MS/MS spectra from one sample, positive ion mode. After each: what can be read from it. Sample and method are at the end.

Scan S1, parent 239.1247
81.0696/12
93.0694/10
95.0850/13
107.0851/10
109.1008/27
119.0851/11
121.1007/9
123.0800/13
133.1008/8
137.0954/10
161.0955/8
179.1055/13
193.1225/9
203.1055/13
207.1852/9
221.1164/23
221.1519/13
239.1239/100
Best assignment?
Ion C11H20NaO4+, likely [M+Na]+ of C11H20O4; structure open. A better scan would help confirm this. Retention 7.3 min.
Peaks:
81.0696 C6H9+ (C5H11NaO4 lost)
93.0694 C7H9+ (C4H11NaO4 lost)
95.0850 C7H11+ (C4H9NaO4 lost)
107.0851 C8H11+ (C3H9NaO4 lost)
109.1008 C8H13+ (C3H7NaO4 lost)
119.0851 C9H11+ (C2H9NaO4 lost)
121.1007 C9H13+ (C2H7NaO4 lost)
123.0800 C8H11O+ (C3H9NaO3 lost)
133.1008 C10H13+ (CH7NaO4 lost)
137.0954 C9H13O+ (C2H7NaO3 lost)
161.0955 C11H13O+ (H7NaO3 lost)
179.1055 C11H15O2+ (H5NaO2 lost)
239.1239 C11H20NaO4+ (precursor)

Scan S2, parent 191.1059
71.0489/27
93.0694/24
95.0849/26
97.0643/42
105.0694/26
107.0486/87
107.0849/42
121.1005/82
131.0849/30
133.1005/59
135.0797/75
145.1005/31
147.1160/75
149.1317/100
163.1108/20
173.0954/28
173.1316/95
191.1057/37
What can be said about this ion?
Composition C12H15O2+; not identified further. Retention 7.5 min.
Peaks:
71.0489 C4H7O+ (C8H8O lost)
93.0694 C7H9+ (C5H6O2 lost)
95.0849 C7H11+ (C5H4O2 lost)
97.0643 C6H9O+ (C6H6O lost)
105.0694 C8H9+ (C4H6O2 lost)
107.0486 C7H7O+ (C5H8O lost)
107.0849 C8H11+ (C4H4O2 lost)
121.1005 C9H13+ (C3H2O2 lost)
131.0849 C10H11+ (C2H4O2 lost)
133.1005 C10H13+ (C2H2O2 lost)
135.0797 C9H11O+ (C3H4O lost)
145.1005 C11H13+ (CH2O2 lost)
147.1160 C11H15+ (CO2 lost)
163.1108 C11H15O+ (CO lost)
173.0954 C12H13O+ (H2O lost)
191.1057 C12H15O2+ (precursor)

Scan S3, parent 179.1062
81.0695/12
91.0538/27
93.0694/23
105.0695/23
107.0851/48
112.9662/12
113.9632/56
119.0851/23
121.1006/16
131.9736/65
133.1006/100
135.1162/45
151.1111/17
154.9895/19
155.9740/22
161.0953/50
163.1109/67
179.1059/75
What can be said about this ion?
Composition C11H15O2+; not identified further. A better scan would help confirm this. Retention 8.6 min.
Peaks:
81.0695 C6H9+ (C5H6O2 lost)
91.0538 C7H7+ (C4H8O2 lost)
93.0694 C7H9+ (C4H6O2 lost)
105.0695 C8H9+ (C3H6O2 lost)
107.0851 C8H11+ (C3H4O2 lost)
119.0851 C9H11+ (C2H4O2 lost)
121.1006 C9H13+ (C2H2O2 lost)
133.1006 C10H13+ (CH2O2 lost)
135.1162 C10H15+ (CO2 lost)
151.1111 C10H15O+ (CO lost)
161.0953 C11H13O+ (H2O lost)
179.1059 C11H15O2+ (precursor)

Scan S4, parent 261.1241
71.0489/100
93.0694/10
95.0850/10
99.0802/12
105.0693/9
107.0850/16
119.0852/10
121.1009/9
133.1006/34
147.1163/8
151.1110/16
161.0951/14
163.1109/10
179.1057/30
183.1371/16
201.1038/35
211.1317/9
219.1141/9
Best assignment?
Neutral losses: C2H4O2 to 201.1038. Ranked ion formulas (unconfirmed): C12H22O4P+, score 0.64. Top candidate: [M+H]+ of C12H21O4P. If C12H22O4P+: main product ions: 219.1141 C10H20O3P+, 163.1109 C11H15O+, 161.0951 C11H13O+, 151.1110 C10H15O+, 147.1163 C11H15+, 133.1006 C10H13+, 121.1009 C9H13+, 119.0852 C9H11+, 107.0850 C8H11+, 105.0693 C8H9+, 99.0802 C6H11O+, 95.0850 C7H11+, 93.0694 C7H9+, 71.0489 C4H7O+. Retention 8.6 min.

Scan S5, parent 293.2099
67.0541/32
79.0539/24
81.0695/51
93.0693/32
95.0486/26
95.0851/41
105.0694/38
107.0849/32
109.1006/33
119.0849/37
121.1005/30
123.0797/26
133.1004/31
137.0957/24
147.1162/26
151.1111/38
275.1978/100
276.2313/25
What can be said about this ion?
Composition C18H29O3+; not identified further. Likely class: Fatty Acyls. Retention 7.5 min.
Peaks:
67.0541 C5H7+
79.0539 C6H7+
81.0695 C6H9+
93.0693 C7H9+
95.0486 C6H7O+ (C12H22O2 lost)
95.0851 C7H11+ (C11H18O3 lost)
105.0694 C8H9+ (C10H20O3 lost)
107.0849 C8H11+ (C10H18O3 lost)
109.1006 C8H13+ (C10H16O3 lost)
119.0849 C9H11+ (C9H18O3 lost)
121.1005 C9H13+ (C9H16O3 lost)
123.0797 C8H11O+ (C10H18O2 lost)
133.1004 C10H13+ (C8H16O3 lost)
137.0957 C9H13O+ (C9H16O2 lost)
147.1162 C11H15+ (C7H14O3 lost)
151.1111 C10H15O+ (C8H14O2 lost)

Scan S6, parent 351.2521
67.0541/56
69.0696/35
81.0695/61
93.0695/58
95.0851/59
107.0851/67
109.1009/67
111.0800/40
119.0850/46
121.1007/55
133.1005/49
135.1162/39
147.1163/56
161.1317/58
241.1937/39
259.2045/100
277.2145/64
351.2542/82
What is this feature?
Tentatively the lipid MG 18:4 (C21H34O4, [M+H]+). Retention 8.5 min.
Peaks:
67.0541 C5H7+
69.0696 C5H9+
81.0695 C6H9+
93.0695 C7H9+
95.0851 C7H11+
107.0851 C8H11+
109.1009 C8H13+
111.0800 C7H11O+
119.0850 C9H11+
121.1007 C9H13+
133.1005 C10H13+
135.1162 C10H15+
147.1163 C11H15+
161.1317 C12H17+ (C9H18O4 lost)
241.1937 C18H25+ (C3H10O4 lost)
259.2045 C18H27O+ (C3H8O3 lost)
277.2145 C18H29O2+ (C3H6O2 lost)
351.2542 C21H35O4+ (precursor)

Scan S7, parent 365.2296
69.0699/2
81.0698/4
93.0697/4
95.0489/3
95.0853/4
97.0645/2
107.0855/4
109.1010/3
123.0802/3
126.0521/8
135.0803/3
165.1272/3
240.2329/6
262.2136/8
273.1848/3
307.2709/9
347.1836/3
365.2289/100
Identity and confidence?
Ion C19H34NaO5+, likely [M+Na]+ of C19H34O5; structure open. This ion alone may not settle the call. Retention 8.7 min.
Peaks:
69.0699 C5H9+
81.0698 C6H9+
93.0697 C7H9+
95.0489 C6H7O+
95.0853 C7H11+
97.0645 C6H9O+
107.0855 C8H11+
109.1010 C8H13+
123.0802 C8H11O+
135.0803 C9H11O+
165.1272 C11H17O+
273.1848 C18H25O2+ (CH9NaO3 lost)
365.2289 C19H34NaO5+ (precursor)

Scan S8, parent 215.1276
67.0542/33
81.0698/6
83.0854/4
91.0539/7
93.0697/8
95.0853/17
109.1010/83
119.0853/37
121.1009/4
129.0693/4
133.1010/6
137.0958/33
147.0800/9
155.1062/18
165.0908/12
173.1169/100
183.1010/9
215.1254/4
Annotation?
Ion C11H19O4+, likely [M+H]+ of C11H18O4; structure open. Retention 8.3 min.
Peaks:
67.0542 C5H7+ (C6H12O4 lost)
81.0698 C6H9+ (C5H10O4 lost)
83.0854 C6H11+ (C5H8O4 lost)
91.0539 C7H7+ (C4H12O4 lost)
93.0697 C7H9+ (C4H10O4 lost)
95.0853 C7H11+ (C4H8O4 lost)
109.1010 C8H13+ (C3H6O4 lost)
119.0853 C9H11+ (C2H8O4 lost)
121.1009 C9H13+ (C2H6O4 lost)
133.1010 C10H13+ (CH6O4 lost)
137.0958 C9H13O+ (C2H6O3 lost)
147.0800 C10H11O+ (CH8O3 lost)
155.1062 C9H15O2+ (C2H4O2 lost)
165.0908 C10H13O2+ (CH6O2 lost)
173.1169 C9H17O3+ (C2H2O lost)
183.1010 C10H15O3+ (CH4O lost)
215.1254 C11H19O4+ (precursor)

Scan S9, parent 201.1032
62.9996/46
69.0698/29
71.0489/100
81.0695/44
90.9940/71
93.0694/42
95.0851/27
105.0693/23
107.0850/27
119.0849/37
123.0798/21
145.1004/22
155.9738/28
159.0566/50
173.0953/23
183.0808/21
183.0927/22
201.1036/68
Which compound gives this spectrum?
Ion formula probably C11H18ClO+. Retention 8.6 min.
Peaks:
62.9996 C2H4Cl+ (C9H14O lost)
69.0698 C5H9+ (C6H9ClO lost)
71.0489 C4H7O+ (C7H11Cl lost)
81.0695 C6H9+ (C5H9ClO lost)
90.9940 C3H4ClO+ (C8H14 lost)
93.0694 C7H9+ (C4H9ClO lost)
95.0851 C7H11+ (C4H7ClO lost)
105.0693 C8H9+ (C3H9ClO lost)
107.0850 C8H11+ (C3H7ClO lost)
119.0849 C9H11+ (C2H7ClO lost)
123.0798 C8H11O+ (C3H7Cl lost)
159.0566 C8H12ClO+ (C3H6 lost)
183.0927 C11H16Cl+ (H2O lost)
201.1036 C11H18ClO+ (precursor)

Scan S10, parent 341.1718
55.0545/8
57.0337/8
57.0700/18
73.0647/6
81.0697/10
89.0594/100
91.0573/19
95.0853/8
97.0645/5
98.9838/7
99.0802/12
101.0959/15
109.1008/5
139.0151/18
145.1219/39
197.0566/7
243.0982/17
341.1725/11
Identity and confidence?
Ion formula probably C14H30O7P+. Retention 8.3 min.
Peaks:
55.0545 C4H7+
57.0337 C3H5O+
57.0700 C4H9+
73.0647 C4H9O+
81.0697 C6H9+
89.0594 C4H9O2+
95.0853 C7H11+
97.0645 C6H9O+
98.9838 H4O4P+
99.0802 C6H11O+
101.0959 C6H13O+
109.1008 C8H13+
139.0151 C3H8O4P+
145.1219 C8H17O2+ (C6H13O5P lost)
197.0566 C6H14O5P+ (C8H16O2 lost)
243.0982 C8H20O6P+ (C6H10O lost)
341.1725 C14H30O7P+ (precursor)

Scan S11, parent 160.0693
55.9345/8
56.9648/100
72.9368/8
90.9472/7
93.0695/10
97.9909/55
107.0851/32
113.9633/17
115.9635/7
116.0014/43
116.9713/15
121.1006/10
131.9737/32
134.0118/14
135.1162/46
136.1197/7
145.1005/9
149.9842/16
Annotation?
No annotation. Retention 8.6 min.

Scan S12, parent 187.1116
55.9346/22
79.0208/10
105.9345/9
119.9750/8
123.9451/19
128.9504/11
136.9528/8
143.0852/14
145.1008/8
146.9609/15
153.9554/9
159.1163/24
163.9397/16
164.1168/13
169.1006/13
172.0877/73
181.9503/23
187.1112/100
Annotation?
Ion formula probably C13H15O+. Retention 7.2 min.

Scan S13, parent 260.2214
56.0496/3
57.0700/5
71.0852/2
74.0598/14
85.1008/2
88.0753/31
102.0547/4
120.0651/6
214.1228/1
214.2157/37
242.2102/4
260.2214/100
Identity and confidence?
Ion C14H30NO3+, likely [M+H]+ of C14H29NO3; structure open. Likely class: Carboxylic acids and derivatives. Retention 7.6 min.
Peaks:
56.0496 C3H6N+
57.0700 C4H9+
71.0852 C5H11+ (C9H19NO3 lost)
74.0598 C3H8NO+ (C11H22O2 lost)
85.1008 C6H13+ (C8H17NO3 lost)
88.0753 C4H10NO+ (C10H20O2 lost)
102.0547 C4H8NO2+ (C10H22O lost)
120.0651 C4H10NO3+ (C10H20 lost)
214.2157 C13H28NO+ (CH2O2 lost)
242.2102 C14H28NO2+ (H2O lost)
260.2214 C14H30NO3+ (precursor)
Candidates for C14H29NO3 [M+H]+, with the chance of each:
CCCCCCCCCCN(CCO)CC(=O)O (in silico) (7%)
CCCCCCCCCCNC(C(=O)O)C(C)O (4%)
other (89%)

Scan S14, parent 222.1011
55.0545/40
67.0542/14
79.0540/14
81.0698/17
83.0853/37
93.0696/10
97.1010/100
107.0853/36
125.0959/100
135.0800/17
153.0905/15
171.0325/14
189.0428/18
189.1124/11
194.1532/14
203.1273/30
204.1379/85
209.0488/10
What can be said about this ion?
Small ions: 93.0696 C7H9+, 83.0853 C6H11+, 81.0698 C6H9+, 79.0540 C6H7+, 67.0542 C5H7+, 55.0545 C4H7+. Retention 7.8 min.

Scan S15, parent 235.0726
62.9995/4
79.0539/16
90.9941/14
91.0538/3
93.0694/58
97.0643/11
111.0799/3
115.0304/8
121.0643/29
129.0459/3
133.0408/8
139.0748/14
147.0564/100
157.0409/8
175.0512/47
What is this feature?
Ion formula probably C10H16ClO4+. Retention 7.3 min.
Peaks:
79.0539 C6H7+ (C4H9ClO4 lost)
90.9941 C3H4ClO+ (C7H12O3 lost)
93.0694 C7H9+ (C3H7ClO4 lost)
97.0643 C6H9O+ (C4H7ClO3 lost)
115.0304 C6H8Cl+ (C4H8O4 lost)
121.0643 C8H9O+ (C2H7ClO3 lost)
133.0408 C6H10ClO+ (C4H6O3 lost)
139.0748 C8H11O2+ (C2H5ClO2 lost)
147.0564 C7H12ClO+ (C3H4O3 lost)
157.0409 C8H10ClO+ (C2H6O3 lost)
175.0512 C8H12ClO2+ (C2H4O2 lost)

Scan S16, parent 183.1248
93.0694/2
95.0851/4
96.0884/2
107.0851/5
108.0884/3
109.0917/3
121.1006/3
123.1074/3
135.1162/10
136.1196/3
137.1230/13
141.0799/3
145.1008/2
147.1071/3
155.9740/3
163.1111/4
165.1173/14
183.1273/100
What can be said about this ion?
Small ions: 135.1162 C10H15+, 121.1006 C9H13+, 107.0851 C8H11+. Retention 8.6 min.

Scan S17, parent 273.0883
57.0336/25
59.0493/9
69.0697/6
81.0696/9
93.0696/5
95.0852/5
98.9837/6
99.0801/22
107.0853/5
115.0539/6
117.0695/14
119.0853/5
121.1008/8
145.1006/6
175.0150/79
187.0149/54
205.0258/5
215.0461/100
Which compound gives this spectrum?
Ranked ion formulas (unconfirmed): C12H18O5P+, score 0.56; C13H18ClO4+, score 0.10. Top candidate: [M+H]+ of C12H17O5P. If C12H18O5P+: assigned ions: 215.0461 C9H12O4P+, 205.0258 C7H10O5P+, 187.0149 C7H8O4P+, 175.0150 C6H8O4P+, 145.1006 C11H13+, 121.1008 C9H13+, 119.0853 C9H11+, 117.0695 C9H9+, 115.0539 C9H7+, 107.0853 C8H11+, 99.0801 C6H11O+, 98.9837 H4O4P+, 95.0852 C7H11+, 93.0696 C7H9+, 81.0696 C6H9+, 69.0697 C5H9+, 59.0493 C3H7O+, 57.0336 C3H5O+. Retention 7.7 min.

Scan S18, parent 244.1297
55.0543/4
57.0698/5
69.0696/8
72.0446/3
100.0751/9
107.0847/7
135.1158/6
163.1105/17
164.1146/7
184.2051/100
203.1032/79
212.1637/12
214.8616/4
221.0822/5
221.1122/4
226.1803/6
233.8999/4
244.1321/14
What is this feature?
Small ions: 135.1158 C10H15+, 107.0847 C8H11+, 69.0696 C5H9+, 57.0698 C4H9+. Retention 8.7 min.

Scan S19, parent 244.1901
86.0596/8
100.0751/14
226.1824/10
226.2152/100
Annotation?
Ion C13H26NO3+, likely [M+H]+ of C13H25NO3; structure open. Much of the strong signal is not assigned to this ion. Retention 7.9 min.

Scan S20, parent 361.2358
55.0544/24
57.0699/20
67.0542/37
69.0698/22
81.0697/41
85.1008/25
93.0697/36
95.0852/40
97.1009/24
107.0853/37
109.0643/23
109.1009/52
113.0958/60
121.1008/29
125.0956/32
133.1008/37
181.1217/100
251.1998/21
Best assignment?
Ion formula probably C22H33O4+. Retention 8.7 min.
Peaks:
55.0544 C4H7+
57.0699 C4H9+
67.0542 C5H7+
69.0698 C5H9+
81.0697 C6H9+
85.1008 C6H13+
93.0697 C7H9+
95.0852 C7H11+
97.1009 C7H13+
107.0853 C8H11+
109.0643 C7H9O+
109.1009 C8H13+
113.0958 C7H13O+
121.1008 C9H13+
125.0956 C8H13O+
133.1008 C10H13+
181.1217 C11H17O2+ (C11H16O2 lost)
251.1998 C16H27O2+ (C6H6O2 lost)

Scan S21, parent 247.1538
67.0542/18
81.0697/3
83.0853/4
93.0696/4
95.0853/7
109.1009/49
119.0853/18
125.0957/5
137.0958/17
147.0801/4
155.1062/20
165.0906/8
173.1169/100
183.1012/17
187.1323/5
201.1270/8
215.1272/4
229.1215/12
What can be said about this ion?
[M+H]+ of C12H22O5; a weak lead is dimethyl 2-hydroxydecanedioate, COC(=O)CCCCCCCC(O)C(=O)OC or something close to it. Retention 8.3 min.
Peaks:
67.0542 C5H7+ (C7H16O5 lost)
95.0853 C7H11+ (C5H12O5 lost)
109.1009 C8H13+ (C4H10O5 lost)
119.0853 C9H11+ (C3H12O5 lost)
125.0957 C8H13O+ (C4H10O4 lost)
137.0958 C9H13O+ (C3H10O4 lost)
147.0801 C10H11O+ (C2H12O4 lost)
155.1062 C9H15O2+ (C3H8O3 lost)
165.0906 C10H13O2+ (C2H10O3 lost)
173.1169 C9H17O3+ (C3H6O2 lost)
183.1012 C10H15O3+ (C2H8O2 lost)
187.1323 C10H19O3+ (C2H4O2 lost)
Candidates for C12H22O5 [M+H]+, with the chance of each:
dimethyl 2-hydroxydecanedioate, COC(=O)CCCCCCCC(O)C(=O)OC (24%)
other (76%)

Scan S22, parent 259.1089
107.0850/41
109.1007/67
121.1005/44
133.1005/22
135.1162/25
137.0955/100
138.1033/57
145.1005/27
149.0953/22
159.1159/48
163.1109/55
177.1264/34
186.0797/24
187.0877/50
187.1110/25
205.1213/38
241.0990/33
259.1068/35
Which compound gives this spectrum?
Ion formula probably C13H20ClO3+. Retention 8.4 min.
Peaks:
107.0850 C8H11+ (C5H9ClO3 lost)
109.1007 C8H13+ (C5H7ClO3 lost)
121.1005 C9H13+ (C4H7ClO3 lost)
133.1005 C10H13+ (C3H7ClO3 lost)
135.1162 C10H15+ (C3H5ClO3 lost)
137.0955 C9H13O+ (C4H7ClO2 lost)
145.1005 C11H13+ (C2H7ClO3 lost)
149.0953 C10H13O+ (C3H7ClO2 lost)
159.1159 C12H15+ (CH5ClO3 lost)
163.1109 C11H15O+ (C2H5ClO2 lost)
177.1264 C12H17O+ (CH3ClO2 lost)
187.0877 C10H16ClO+ (C3H4O2 lost)
187.1110 C13H15O+ (H5ClO2 lost)
205.1213 C13H17O2+ (H3ClO lost)
241.0990 C13H18ClO2+ (H2O lost)
259.1068 C13H20ClO3+ (precursor)

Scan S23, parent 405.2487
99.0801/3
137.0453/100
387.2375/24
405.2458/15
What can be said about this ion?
Ion C21H33N4O4+, likely [M+H]+ of C21H32N4O4; structure open. Retention 8.3 min.
Peaks:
137.0453 C5H5N4O+
387.2375 C21H31N4O3+ (H2O lost)
405.2458 C21H33N4O4+ (precursor)
Candidates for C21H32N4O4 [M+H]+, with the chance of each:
O=C(O)CCCCCCCCCCCCCCC(=O)n1cnc2c(=O)[nH]cnc21 (in silico) (7%)
CCCCCCC(C(=O)CCCCCCCC(=O)O)n1cnc2c(=O)[nH]cnc21 (in silico) (3%)
other (90%)

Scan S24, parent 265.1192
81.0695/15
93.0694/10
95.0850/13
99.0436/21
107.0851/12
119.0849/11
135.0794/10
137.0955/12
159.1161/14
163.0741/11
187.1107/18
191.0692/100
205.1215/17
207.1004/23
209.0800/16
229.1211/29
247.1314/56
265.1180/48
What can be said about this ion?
Ion formula probably C13H22KO3+. This ion alone may not settle the call. Retention 7.4 min.

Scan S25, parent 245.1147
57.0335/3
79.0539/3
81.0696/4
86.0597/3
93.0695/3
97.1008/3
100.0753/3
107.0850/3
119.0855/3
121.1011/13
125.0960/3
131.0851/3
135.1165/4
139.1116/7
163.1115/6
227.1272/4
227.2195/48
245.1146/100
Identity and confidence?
Composition C13H18NaO3+; not identified further. This ion alone may not settle the call. Retention 7.8 min.

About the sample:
Source given for the study: environmental samples
Preparation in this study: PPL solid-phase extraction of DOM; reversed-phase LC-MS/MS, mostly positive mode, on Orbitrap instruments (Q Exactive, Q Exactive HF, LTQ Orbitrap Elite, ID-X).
Sample metadata: extract: PPL solid-phase extraction; method: laboratory 16; material: algae extract
Dataset: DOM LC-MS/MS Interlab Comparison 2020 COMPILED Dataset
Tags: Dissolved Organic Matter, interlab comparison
